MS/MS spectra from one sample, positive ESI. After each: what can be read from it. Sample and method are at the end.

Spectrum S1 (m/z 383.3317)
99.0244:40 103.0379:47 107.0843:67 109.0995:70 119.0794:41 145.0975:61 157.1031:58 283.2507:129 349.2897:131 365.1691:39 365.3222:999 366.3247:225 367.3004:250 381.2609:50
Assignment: Neutral losses: H2O to 365.3222. Formula candidates: C27H43O+ (48% of fragment height). Under C27H43O+: fragments: 367.3004 C26H39O+, 365.3222 C27H41+, 349.2897 C26H37+, 109.0995 C8H13+, 107.0843 C8H11+. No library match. RT = 1272 s

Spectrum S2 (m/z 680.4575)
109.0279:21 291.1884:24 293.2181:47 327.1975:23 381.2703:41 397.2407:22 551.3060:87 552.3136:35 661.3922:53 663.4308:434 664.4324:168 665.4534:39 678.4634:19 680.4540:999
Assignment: Neutral losses: NH3 to 663.4308. Formula candidates: C40H62N3O6+ (88% of fragment height). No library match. RT = 1288 s

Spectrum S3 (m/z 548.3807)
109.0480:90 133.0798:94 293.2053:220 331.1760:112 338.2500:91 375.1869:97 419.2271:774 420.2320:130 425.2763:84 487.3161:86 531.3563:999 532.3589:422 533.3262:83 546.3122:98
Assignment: No formula scored well. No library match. RT = 1296 s

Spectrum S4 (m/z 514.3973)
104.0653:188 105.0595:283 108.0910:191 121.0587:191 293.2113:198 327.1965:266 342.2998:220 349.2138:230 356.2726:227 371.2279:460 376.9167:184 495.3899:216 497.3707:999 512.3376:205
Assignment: Neutral losses: NH3 to 497.3707. No formula scored well. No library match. RT = 1300 s

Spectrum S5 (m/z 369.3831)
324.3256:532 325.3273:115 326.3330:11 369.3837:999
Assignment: Likely Stearamidopropyl dimethylamine, CCCCCCCCCCCCCCCCCC(=O)NCCCN(C)C or a close isomer (C23H48N2O, [M+H]+). (p = 0.80). RT = 1311 s.
Assigned peaks: 369.3837 = precursor; 324.3256 = C21H42NO+
Possible structures for C23H48N2O [M+H]+ (probability): Stearamidopropyl dimethylamine, CCCCCCCCCCCCCCCCCC(=O)NCCCN(C)C: 80%; other: 20%

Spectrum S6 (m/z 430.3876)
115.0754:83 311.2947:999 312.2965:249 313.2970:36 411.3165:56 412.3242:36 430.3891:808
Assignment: Tentatively bis(2-hydroxyethyl)-methyl-(2-octadecanoyloxyethyl)azanium, CCCCCCCCCCCCCCCCCC(=O)OCC[N+](C)(CCO)CCO or a related isomer (C25H52NO4, [M]+). (p = 0.61). RT = 1355 s.
Assigned peaks: 430.3891 = precursor; 311.2947 = C20H39O2+; 115.0754 = C6H11O2+
Possible structures (probability): bis(2-hydroxyethyl)-methyl-(2-octadecanoyloxyethyl)azanium, CCCCCCCCCCCCCCCCCC(=O)OCC[N+](C)(CCO)CCO as [M]+: 61%; 2-(2-prop-2-enoxyethoxy)ethyl octadecanoate, C=CCOCCOCCOC(=O)CCCCCCCCCCCCCCCCC as [M+NH4]+: 4%; 2-[2-[2-(methylamino)ethoxy]ethoxy]ethyl octadecanoate, CCCCCCCCCCCCCCCCCC(=O)OCCOCCOCCNC as [M+H]+: 3%; other: 32%

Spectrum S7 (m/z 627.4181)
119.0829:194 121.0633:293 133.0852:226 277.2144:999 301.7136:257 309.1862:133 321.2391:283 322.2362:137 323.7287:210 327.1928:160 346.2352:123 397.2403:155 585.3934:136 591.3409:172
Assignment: Formula candidates: C37H59N2O4S+ (71% of fragment height). Under C37H59N2O4S+: peaks explained: 585.3934 C36H57O4S+, 397.2403 C22H37O4S+, 346.2352 C21H32NO3+, 327.1928 C21H27O3+, 321.2391 C20H33O3+, 277.2144 C18H29O2+, 121.0633 C8H9O+. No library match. RT = 1357 s

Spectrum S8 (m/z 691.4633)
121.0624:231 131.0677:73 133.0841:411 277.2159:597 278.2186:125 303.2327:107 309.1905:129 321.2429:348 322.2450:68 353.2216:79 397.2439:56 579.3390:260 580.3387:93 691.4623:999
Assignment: Tentatively Octoxynol-11, CC(C)(C)CC(C)(C)c1ccc(OCCOCCOCCOCCOCCOCCOCCOCCOCCOCCOCCO)cc1 or a related isomer (C36H66O12, [M+H]+). (p = 0.51). RT = 1411 s.
Assigned peaks: 691.4623 = precursor; 579.3390 = C28H51O12+; 397.2439 = C18H37O9+; 353.2216 = C27H29+; 321.2429 = C20H33O3+; 309.1905 = C14H29O7+; 303.2327 = C20H31O2+; 277.2159 = C18H29O2+; 133.0841 = C6H13O3+; 131.0677 = C6H11O3+; 121.0624 = C8H9O+
Possible structures for C36H66O12 [M+H]+ (probability): Octoxynol-11, CC(C)(C)CC(C)(C)c1ccc(OCCOCCOCCOCCOCCOCCOCCOCCOCCOCCOCCO)cc1: 34%; CCCCCCCCc1ccc(OCCOCCOCCOCCOCCOCCOCCOCCOCCOCCOCCO)cc1: 11%; other: 55%

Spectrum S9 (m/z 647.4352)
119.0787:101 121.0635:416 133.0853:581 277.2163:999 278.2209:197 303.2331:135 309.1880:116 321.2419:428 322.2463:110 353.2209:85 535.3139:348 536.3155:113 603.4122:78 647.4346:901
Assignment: Tentatively Oxtoxynol-10, CC(C)(C)CC(C)(C)c1ccc(OCCOCCOCCOCCOCCOCCOCCOCCOCCOCCO)cc1 or a related isomer (C34H62O11, [M+H]+). (p = 0.51). RT = 1417 s.
Assigned peaks: 647.4346 = precursor; 603.4122 = C32H59O10+; 535.3139 = C26H47O11+; 353.2209 = C27H29+; 321.2419 = C20H33O3+; 309.1880 = C14H29O7+; 303.2331 = C20H31O2+; 277.2163 = C18H29O2+; 133.0853 = C6H13O3+; 121.0635 = C8H9O+
Possible structures for C34H62O11 [M+H]+ (probability): Oxtoxynol-10, CC(C)(C)CC(C)(C)c1ccc(OCCOCCOCCOCCOCCOCCOCCOCCOCCOCCO)cc1: 36%; CCCCCC(C)(C)c1ccc(OCCOCCOCCOCCOCCOCCOCCOCCOCCOCCO)cc1: 6%; CCCCCCCCc1ccc(OCCOCCOCCOCCOCCOCCOCCOCCOCCOCCO)cc1: 3%; other: 55%

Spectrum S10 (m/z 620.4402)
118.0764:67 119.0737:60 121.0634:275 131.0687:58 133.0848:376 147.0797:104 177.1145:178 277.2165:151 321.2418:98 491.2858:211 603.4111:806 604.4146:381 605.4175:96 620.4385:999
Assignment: Tentative composition C32H62NO10+. (p = 0.89). RT = 1419 s.
Assigned peaks: 620.4385 = precursor; 603.4111 = C32H59O10+; 491.2858 = C24H43O10+; 321.2418 = C20H33O3+; 277.2165 = C18H29O2+; 147.0797 = C10H11O+; 133.0848 = C6H13O3+; 131.0687 = C6H11O3+; 121.0634 = C8H9O+

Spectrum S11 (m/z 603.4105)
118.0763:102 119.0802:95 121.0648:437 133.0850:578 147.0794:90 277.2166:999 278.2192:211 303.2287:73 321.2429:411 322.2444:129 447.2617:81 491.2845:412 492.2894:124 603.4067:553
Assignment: Tentative composition C32H59O10+. (p = 0.59). RT = 1422 s.
Assigned peaks: 603.4067 = precursor; 491.2845 = C24H43O10+; 447.2617 = C22H39O9+; 321.2429 = C20H33O3+; 303.2287 = C20H31O2+; 277.2166 = C18H29O2+; 147.0794 = C10H11O+; 133.0850 = C6H13O3+; 121.0648 = C8H9O+
Possible structures for C32H58O10 [M+H]+ (probability): Igepal CA, CC(C)(C)CC(C)(C)c1ccc(OCCOCCOCCOCCOCCOCCOCCOCCOCCO)cc1: 21%; CCCCCCCCc1ccc(OCCOCCOCCOCCOCCOCCOCCOCCOCCO)cc1: 9%; CCCCCCCCCCc1ccc(OC(O)COCCOCCOCCOCCOCCOCCOCCO)cc1: 4%; CC(C)CCCCCc1ccc(OCCOCCOCCOCCOCCOCCOCCOCCOCCO)cc1: 4%; CCCCCCCCc1ccccc1OCCOCCOCCOCCOCCOCCOCCOCCOCCO: 3%; other: 59%

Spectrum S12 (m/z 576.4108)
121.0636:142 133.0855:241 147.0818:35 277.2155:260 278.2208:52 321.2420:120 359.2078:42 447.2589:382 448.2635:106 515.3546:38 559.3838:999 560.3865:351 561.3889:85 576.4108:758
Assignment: Tentatively Anapoe-X-114, CC(C)(C)CC(C)(C)c1ccc(OCCOCCOCCOCCOCCOCCOCCOCCO)cc1 (C30H54O9, [M+NH4]+). (p = 0.63). RT = 1423 s.
Assigned peaks: 576.4108 = precursor; 559.3838 = C30H55O9+; 447.2589 = C22H39O9+; 359.2078 = C18H31O7+; 277.2155 = C18H29O2+; 133.0855 = C6H13O3+; 121.0636 = C8H9O+
Possible structures for C30H54O9 [M+NH4]+ (probability): Anapoe-X-114, CC(C)(C)CC(C)(C)c1ccc(OCCOCCOCCOCCOCCOCCOCCOCCO)cc1: 63%; other: 37%

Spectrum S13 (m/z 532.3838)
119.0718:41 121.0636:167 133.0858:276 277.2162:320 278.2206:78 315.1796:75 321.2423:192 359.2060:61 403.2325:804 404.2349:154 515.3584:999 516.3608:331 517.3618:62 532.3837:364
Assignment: [M+NH4]+ of C28H50O8, probably CC(C)(C)CC(C)(C)c1ccc(OCCOCCOCCOCCOCCOCCOCCO)cc1. (p = 0.74). RT = 1428 s.
Assigned peaks: 532.3837 = precursor; 515.3584 = C28H51O8+; 403.2325 = C20H35O8+; 359.2060 = C18H31O7+; 315.1796 = C16H27O6+; 277.2162 = C18H29O2+; 121.0636 = C8H9O+
Possible structures for C28H50O8 [M+NH4]+ (probability): CC(C)(C)CC(C)(C)c1ccc(OCCOCCOCCOCCOCCOCCOCCO)cc1: 74%; CCCCCC(C)(C)c1ccc(OCCOCCOCCOCCOCCOCCOCCO)cc1: 4%; other: 22%

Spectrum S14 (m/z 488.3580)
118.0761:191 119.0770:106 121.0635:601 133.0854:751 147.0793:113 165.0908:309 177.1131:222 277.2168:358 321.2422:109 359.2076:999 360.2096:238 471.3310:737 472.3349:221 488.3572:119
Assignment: [M+NH4]+ of C26H46O7, probably CC(C)(C)CC(C)(C)c1ccc(OCCOCCOCCOCCOCCOCCO)cc1. (p = 0.72). RT = 1436 s.
Assigned peaks: 488.3572 = precursor; 471.3310 = C26H47O7+; 359.2076 = C18H31O7+; 165.0908 = C10H13O2+; 147.0793 = C10H11O+; 121.0635 = C8H9O+
Possible structures for C26H46O7 [M+NH4]+ (probability): CC(C)(C)CC(C)(C)c1ccc(OCCOCCOCCOCCOCCOCCO)cc1: 72%; other: 28%

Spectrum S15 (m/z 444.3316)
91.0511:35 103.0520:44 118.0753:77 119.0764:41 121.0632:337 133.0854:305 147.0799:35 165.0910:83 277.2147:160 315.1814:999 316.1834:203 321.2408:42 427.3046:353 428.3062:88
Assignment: [M+NH4]+ of C24H42O6, probably CC(C)(C)CC(C)(C)c1ccc(OCCOCCOCCOCCOCCO)cc1. (p = 0.72). RT = 1439 s.
Assigned peaks: 427.3046 = C24H43O6+; 315.1814 = C16H27O6+; 165.0910 = C10H13O2+; 121.0632 = C8H9O+; 103.0520 = C8H7+
Possible structures for C24H42O6 [M+NH4]+ (probability): CC(C)(C)CC(C)(C)c1ccc(OCCOCCOCCOCCOCCO)cc1: 72%; other: 28%

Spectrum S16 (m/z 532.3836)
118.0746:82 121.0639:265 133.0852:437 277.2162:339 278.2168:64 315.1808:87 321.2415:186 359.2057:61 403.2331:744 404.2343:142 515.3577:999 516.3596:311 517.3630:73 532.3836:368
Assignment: Tentatively CC(C)(C)CC(C)(C)c1ccc(OCCOCCOCCOCCOCCOCCOCCO)cc1 (C28H50O8, [M+NH4]+). Class: Benzene and substituted derivatives. (p = 0.69). RT = 1439 s.
Assigned peaks: 532.3836 = precursor; 515.3577 = C28H51O8+; 403.2331 = C20H35O8+; 359.2057 = C18H31O7+; 315.1808 = C16H27O6+; 277.2162 = C18H29O2+; 121.0639 = C8H9O+
Possible structures for C28H50O8 [M+NH4]+ (probability): CC(C)(C)CC(C)(C)c1ccc(OCCOCCOCCOCCOCCOCCOCCO)cc1: 69%; CCCCCC(C)(C)c1ccc(OCCOCCOCCOCCOCCOCCOCCO)cc1: 3%; other: 28%

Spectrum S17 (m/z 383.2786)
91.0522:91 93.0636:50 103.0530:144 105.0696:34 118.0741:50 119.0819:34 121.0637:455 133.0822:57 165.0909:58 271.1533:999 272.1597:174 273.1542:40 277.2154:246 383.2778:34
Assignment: Tentatively Triton X-45(n=4), CC(C)(C)CC(C)(C)c1ccc(OCCOCCOCCOCCO)cc1 (C22H38O5, [M+H]+). Class: Benzene and substituted derivatives. (p = 0.65). RT = 1441 s.
Assigned peaks: 383.2778 = precursor; 277.2154 = C18H29O2+; 271.1533 = C14H23O5+; 165.0909 = C10H13O2+; 121.0637 = C8H9O+; 103.0530 = C8H7+; 91.0522 = C7H7+
Possible structures for C22H38O5 [M+H]+ (probability): Triton X-45(n=4), CC(C)(C)CC(C)(C)c1ccc(OCCOCCOCCOCCO)cc1: 65%; CCCCCC(C)(C)c1ccc(OCCOCCOCCOCCO)cc1: 4%; other: 31%

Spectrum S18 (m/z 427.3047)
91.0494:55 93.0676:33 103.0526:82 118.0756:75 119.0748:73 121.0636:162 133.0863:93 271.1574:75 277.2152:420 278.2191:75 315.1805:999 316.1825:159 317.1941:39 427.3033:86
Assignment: Tentatively CC(C)(C)CC(C)(C)c1ccc(OCCOCCOCCOCCOCCO)cc1 (C24H42O6, [M+H]+). (p = 0.68). RT = 1442 s.
Assigned peaks: 427.3033 = precursor; 315.1805 = C16H27O6+; 277.2152 = C18H29O2+; 121.0636 = C8H9O+; 103.0526 = C8H7+
Possible structures for C24H42O6 [M+H]+ (probability): CC(C)(C)CC(C)(C)c1ccc(OCCOCCOCCOCCOCCO)cc1: 68%; other: 32%

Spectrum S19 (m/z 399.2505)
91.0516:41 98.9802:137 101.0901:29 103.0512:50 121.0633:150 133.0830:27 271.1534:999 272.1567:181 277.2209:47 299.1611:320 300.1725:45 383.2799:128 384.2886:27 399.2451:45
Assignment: Tentative composition C18H40O7P+. A better scan would help confirm this. Much of the strong signal is not assigned to this ion. RT = 1454 s

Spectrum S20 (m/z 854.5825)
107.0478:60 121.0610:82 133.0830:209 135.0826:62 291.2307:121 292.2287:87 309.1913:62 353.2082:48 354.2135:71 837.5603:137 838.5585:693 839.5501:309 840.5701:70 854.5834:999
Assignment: Tentative composition C43H84NO15+. The call may need more than this one scan. (p = 0.63). RT = 1502 s.
Assigned peaks: 854.5834 = precursor; 840.5701 = C42H82NO15+; 837.5603 = C43H81O15+; 354.2135 = C15H32NO8+; 353.2082 = C23H29O3+; 309.1913 = C14H29O7+; 292.2287 = C18H30NO2+; 291.2307 = C19H31O2+; 107.0478 = C7H7O+

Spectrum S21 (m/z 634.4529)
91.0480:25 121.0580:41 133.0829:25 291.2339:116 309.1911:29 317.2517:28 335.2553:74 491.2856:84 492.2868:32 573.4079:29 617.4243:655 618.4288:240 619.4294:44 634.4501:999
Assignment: Tentatively Nonoxynol-9, CCCCCCCCCc1ccc(OCCOCCOCCOCCOCCOCCOCCOCCOCCO)cc1 (C33H60O10, [M+NH4]+). (p = 0.51). RT = 1503 s.
Assigned peaks: 634.4501 = precursor; 617.4243 = C33H61O10+; 491.2856 = C24H43O10+; 335.2553 = C21H35O3+; 309.1911 = C14H29O7+; 291.2339 = C19H31O2+
Possible structures for C33H60O10 [M+NH4]+ (probability): Nonoxynol-9, CCCCCCCCCc1ccc(OCCOCCOCCOCCOCCOCCOCCOCCOCCO)cc1: 51%; CCC(C)CCC(CC)c1ccc(OCCOCCOCCOCCOCCOCCOCCOCCOCCO)cc1: 8%; CCC(C)CC(C)(CC)c1ccc(OCCOCCOCCOCCOCCOCCOCCOCCOCCO)cc1: 7%; CCCCCCC(C)(C)c1ccc(OCCOCCOCCOCCOCCOCCOCCOCCOCCO)cc1: 3%; other: 31%

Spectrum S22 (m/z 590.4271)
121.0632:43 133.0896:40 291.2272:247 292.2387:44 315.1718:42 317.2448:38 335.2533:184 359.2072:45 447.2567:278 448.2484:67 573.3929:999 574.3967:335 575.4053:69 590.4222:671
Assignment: Tentative composition C31H60NO9+. (p = 0.57). RT = 1508 s.
Assigned peaks: 590.4222 = precursor; 573.3929 = C31H57O9+; 448.2484 = C21H38NO9+; 447.2567 = C22H39O9+; 359.2072 = C18H31O7+; 315.1718 = C23H23O+; 291.2272 = C19H31O2+; 121.0632 = C8H9O+

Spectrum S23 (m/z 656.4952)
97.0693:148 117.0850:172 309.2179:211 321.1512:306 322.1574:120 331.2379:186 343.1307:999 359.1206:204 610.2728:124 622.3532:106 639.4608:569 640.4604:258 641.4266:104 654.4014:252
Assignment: Neutral losses: NH3 to 639.4608. No formula scored well. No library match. RT = 1515 s

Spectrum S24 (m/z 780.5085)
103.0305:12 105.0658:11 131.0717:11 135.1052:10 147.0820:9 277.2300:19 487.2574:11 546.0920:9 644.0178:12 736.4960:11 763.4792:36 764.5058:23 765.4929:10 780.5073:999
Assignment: Neutral losses: NH3 to 763.4792. No formula scored well. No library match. RT = 1523 s

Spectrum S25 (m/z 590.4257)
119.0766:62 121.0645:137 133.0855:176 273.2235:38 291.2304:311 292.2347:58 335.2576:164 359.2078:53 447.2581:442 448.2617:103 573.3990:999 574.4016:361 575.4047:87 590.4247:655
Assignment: Tentative composition C31H60NO9+. (p = 0.57). RT = 1528 s.
Assigned peaks: 590.4247 = precursor; 573.3990 = C31H57O9+; 447.2581 = C22H39O9+; 359.2078 = C18H31O7+; 291.2304 = C19H31O2+; 121.0645 = C8H9O+
Possible structures for C31H56O9 [M+NH4]+ (probability): CCCCCCCCCc1ccc(OCCOCCOCCOCCOCCOCCOCCOCCO)cc1: 13%; CCCCCCC(C)(C)c1ccc(OCCOCCOCCOCCOCCOCCOCCOCCO)cc1: 7%; other: 80%

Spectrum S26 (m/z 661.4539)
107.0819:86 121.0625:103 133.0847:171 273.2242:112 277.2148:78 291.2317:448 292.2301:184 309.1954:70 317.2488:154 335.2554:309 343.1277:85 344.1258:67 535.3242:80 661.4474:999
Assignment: Tentative composition C35H65O11+. This ion alone may not settle the call. (p = 0.55). RT = 1529 s.
Assigned peaks: 661.4474 = precursor; 335.2554 = C21H35O3+; 317.2488 = C21H33O2+; 291.2317 = C19H31O2+; 277.2148 = C18H29O2+; 133.0847 = C6H13O3+; 121.0625 = C8H9O+

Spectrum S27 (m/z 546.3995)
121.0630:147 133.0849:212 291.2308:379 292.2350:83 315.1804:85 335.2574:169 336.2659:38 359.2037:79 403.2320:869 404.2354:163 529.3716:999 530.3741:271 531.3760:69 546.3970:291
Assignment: Likely formula C29H52O8 ([M+NH4]+, ion C29H56NO8+). (p = 0.89). RT = 1534 s.
Assigned peaks: 546.3970 = precursor; 529.3716 = C29H53O8+; 403.2320 = C20H35O8+; 359.2037 = C18H31O7+; 315.1804 = C16H27O6+; 291.2308 = C19H31O2+; 121.0630 = C8H9O+
Possible structures for C29H52O8 [M+NH4]+ (probability): CCCCCCC(C)(C)c1ccc(OCCOCCOCCOCCOCCOCCOCCO)cc1: 8%; CCCCCCCCCc1ccc(OCCOCCOCCOCCOCCOCCOCCO)cc1: 5%; other: 87%

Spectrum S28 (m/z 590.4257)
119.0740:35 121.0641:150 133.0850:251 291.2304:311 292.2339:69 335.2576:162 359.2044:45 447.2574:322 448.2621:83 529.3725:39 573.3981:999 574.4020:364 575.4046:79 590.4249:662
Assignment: Tentative composition C31H60NO9+. (p = 0.57). RT = 1539 s.
Assigned peaks: 590.4249 = precursor; 573.3981 = C31H57O9+; 447.2574 = C22H39O9+; 359.2044 = C18H31O7+; 291.2304 = C19H31O2+; 121.0641 = C8H9O+
Possible structures for C31H56O9 [M+NH4]+ (probability): CCCCCCCCCc1ccc(OCCOCCOCCOCCOCCOCCOCCOCCO)cc1: 13%; CCCCCCC(C)(C)c1ccc(OCCOCCOCCOCCOCCOCCOCCOCCO)cc1: 7%; other: 80%

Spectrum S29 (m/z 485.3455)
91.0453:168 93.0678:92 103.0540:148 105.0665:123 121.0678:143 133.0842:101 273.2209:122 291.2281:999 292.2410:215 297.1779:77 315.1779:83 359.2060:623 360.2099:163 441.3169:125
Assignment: Tentative composition C27H49O7+. (p = 0.57). RT = 1554 s.
Assigned peaks: 441.3169 = C25H45O6+; 359.2060 = C18H31O7+; 315.1779 = C16H27O6+; 291.2281 = C19H31O2+; 103.0540 = C8H7+; 93.0678 = C7H9+
Possible structures for C27H48O7 [M+H]+ (probability): CCCCCCCCCc1ccc(OCCOCCOCCOCCOCCOCCO)cc1: 38%; CCCCCCCCCc1ccccc1OCCOCCOCCOCCOCCOCCO: 4%; other: 58%

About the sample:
Organism: Bacillus velezensis
Mass spectrometer: micrOTOF-Q II
Preparation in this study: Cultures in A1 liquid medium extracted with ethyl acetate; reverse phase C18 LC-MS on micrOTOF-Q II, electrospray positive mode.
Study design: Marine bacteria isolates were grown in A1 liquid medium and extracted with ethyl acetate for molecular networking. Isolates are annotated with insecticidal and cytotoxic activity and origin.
Run details: medium: A1 liquid medium; extract: ethyl acetate; insecticidal activity class: C; material: bacterial culture extract; method: C18 reverse phase, ESI positive, micrOTOF-Q II
Study: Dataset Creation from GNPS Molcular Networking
